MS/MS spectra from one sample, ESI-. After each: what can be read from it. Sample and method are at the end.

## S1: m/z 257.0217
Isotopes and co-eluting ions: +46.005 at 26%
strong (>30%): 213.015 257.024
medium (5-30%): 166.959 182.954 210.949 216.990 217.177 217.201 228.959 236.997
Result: Likely nickel adduct ion: NiC6H16N2O3Cl-. Confidence 0.73. Elutes at 262 s.

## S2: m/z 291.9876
strong (>30%): 228.025 [C8H4F6N- loss of O2S] 291.988 [C8H4F6NO2S- (precursor)]
Result: Ion formula probably C8H4F6NO2S-. Confidence 0.61. Elutes at 257 s.
Candidates for C8H5F6NO2S [M-H]-, with the chance of each: 3,5-bis(trifluoromethyl)benzenesulfonamide, NS(=O)(=O)c1cc(C(F)(F)F)cc(C(F)(F)F)c1 (35%) | something else (65%)

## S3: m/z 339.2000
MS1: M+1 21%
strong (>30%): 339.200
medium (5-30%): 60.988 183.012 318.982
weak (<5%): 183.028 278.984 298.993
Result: Likely formula C19H32O3S ([M-H]-, ion C19H31O3S-). Elutes at 261 s.

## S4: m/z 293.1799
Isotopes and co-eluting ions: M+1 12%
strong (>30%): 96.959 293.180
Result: Likely formula C14H30O4S ([M-H]-, ion C14H29O4S-). Elutes at 248 s.

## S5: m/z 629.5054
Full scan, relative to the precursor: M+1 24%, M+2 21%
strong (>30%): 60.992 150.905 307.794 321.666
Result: Likely inorganic or metal-containing ion. Confidence 0.65. Elutes at 280 s.

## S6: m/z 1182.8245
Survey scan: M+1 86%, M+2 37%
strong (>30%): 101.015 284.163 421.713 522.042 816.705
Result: Ion formula probably C62H108N11O11-. This ion alone may not settle the call. Confidence 0.66. Elutes at 261 s.

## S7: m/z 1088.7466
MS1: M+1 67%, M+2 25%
strong (>30%): 155.082 [C5H9N5O-•] 186.124 197.130 [C10H17N2O2-] 893.623 1088.746 [C55H98N11O11- (precursor)]
medium (5-30%): 299.209 508.350 604.956
Result: Ion formula probably C55H98N11O11-. Confidence 0.53. Elutes at 268 s.
Candidates for C55H99N11O11 [M-H]-, with the chance of each: CCC(C)C=CC(=O)N1CCCC1C(=O)NC(CC(C)C)C(=O)NC(C(=O)NC(C)(C)C(=O)NC(CC(C)C)C(=O)NC(CC(C)C)C(=O)NC(C)(C)C(=O)NC(C)(C)C(=O)NCCC(=O)NC(C)CNC)C(O)C(C)C (39%) | something else (61%)

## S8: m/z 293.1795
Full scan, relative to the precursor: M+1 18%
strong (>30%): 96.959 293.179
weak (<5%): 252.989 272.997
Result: Likely formula C14H30O4S ([M-H]-, ion C14H29O4S-). Elutes at 259 s.

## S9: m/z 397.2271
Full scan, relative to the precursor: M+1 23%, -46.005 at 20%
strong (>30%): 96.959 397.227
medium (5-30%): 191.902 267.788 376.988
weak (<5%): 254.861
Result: Ion formula C18H37O7S-; adduct and structure open. A better scan would help confirm this. Elutes at 273 s.

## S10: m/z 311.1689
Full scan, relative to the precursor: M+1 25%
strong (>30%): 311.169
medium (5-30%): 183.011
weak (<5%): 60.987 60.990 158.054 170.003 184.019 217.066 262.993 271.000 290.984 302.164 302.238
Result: Likely formula C17H28O3S ([M-H]-, ion C17H27O3S-). Elutes at 246 s.

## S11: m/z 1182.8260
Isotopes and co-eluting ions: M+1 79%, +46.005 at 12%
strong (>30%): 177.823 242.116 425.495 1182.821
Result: Ion formula probably C62H108N11O11-. This ion alone may not settle the call. Elutes at 249 s.

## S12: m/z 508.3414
strong (>30%): 283.264 [C18H35O2-]
medium (5-30%): 60.989 215.265 302.241
weak (<5%): 461.512
Result: Ion formula probably C25H51NO7P-. Confidence 0.88. Elutes at 255 s.
Candidates for C25H52NO7P [M-H]-, with the chance of each: CCCCCCCCCCCCCCCCCC(=O)OCC(O)COP(=O)(O)OCCN(C)C (12%) | CCCCCCCCCCCCCCCCCC(=O)OC(CO)COP(=O)(O)OCCN(C)C (5%) | something else (83%)

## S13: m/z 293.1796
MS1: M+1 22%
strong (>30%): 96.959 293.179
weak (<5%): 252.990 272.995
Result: Likely formula C14H30O4S ([M-H]-, ion C14H29O4S-). Elutes at 270 s.

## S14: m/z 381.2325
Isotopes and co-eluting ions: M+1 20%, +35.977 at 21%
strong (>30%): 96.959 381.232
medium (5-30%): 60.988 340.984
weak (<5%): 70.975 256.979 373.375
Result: Ion formula probably C18H37O6S-. A better scan would help confirm this. Elutes at 289 s.

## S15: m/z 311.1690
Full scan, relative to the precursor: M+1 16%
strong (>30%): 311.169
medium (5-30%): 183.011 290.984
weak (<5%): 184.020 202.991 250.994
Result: Ion formula C17H27O3S-; adduct and structure open. Elutes at 269 s.

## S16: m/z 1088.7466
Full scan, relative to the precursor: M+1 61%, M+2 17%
strong (>30%): 143.118 155.082 [C5H9N5O-•] 157.133 172.109 186.126 [C8H16N3O2-] 197.129 [C10H17N2O2-] 247.234 257.160 379.704 448.427 [C26H52N6-•] 579.396 779.409 [C34H55N10O11-] 843.855 1088.756 [C55H98N11O11- (precursor)]
Result: Ion formula probably C55H98N11O11-. A better scan would help confirm this. Confidence 0.69. Elutes at 290 s.

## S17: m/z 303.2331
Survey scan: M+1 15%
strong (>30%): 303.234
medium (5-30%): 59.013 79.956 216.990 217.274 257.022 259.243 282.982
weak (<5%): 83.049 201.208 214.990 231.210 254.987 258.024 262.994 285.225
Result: Ion formula C20H31O2-; adduct and structure open. Elutes at 274 s.

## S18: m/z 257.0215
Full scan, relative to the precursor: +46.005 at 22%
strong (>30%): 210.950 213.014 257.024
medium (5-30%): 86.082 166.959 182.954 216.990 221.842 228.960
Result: Likely nickel adduct ion: NiC6H16N2O3Cl-. Confidence 0.73. Elutes at 252 s.

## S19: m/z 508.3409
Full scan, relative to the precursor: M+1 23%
strong (>30%): 283.264 [C18H35O2-]
Result: Ion formula probably C25H51NO7P-. Confidence 0.71. Elutes at 266 s.
Candidates for C25H52NO7P [M-H]-, with the chance of each: CCCCCCCCCCCCCCCCCC(=O)OCC(O)COP(=O)(O)OCCN(C)C (15%) | CCCCCCCCCCCCCCCCCC(=O)OC(CO)COP(=O)(O)OCCN(C)C (7%) | something else (78%)

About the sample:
Organism: Mus musculus
MS platform: Thermo Q Exactive HF-X Orbitrap
Study design: Mice carrying the p53 K316P mutation, which shifts p53 toward the cytoplasm, show higher liver lipid levels. Liver lipidomics compared four wild type and four K316P mutant mice to probe the mechanism.
Extract: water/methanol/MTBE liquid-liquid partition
Material: liver
Genotype: wild type
Strain: C57BL/6J
Method: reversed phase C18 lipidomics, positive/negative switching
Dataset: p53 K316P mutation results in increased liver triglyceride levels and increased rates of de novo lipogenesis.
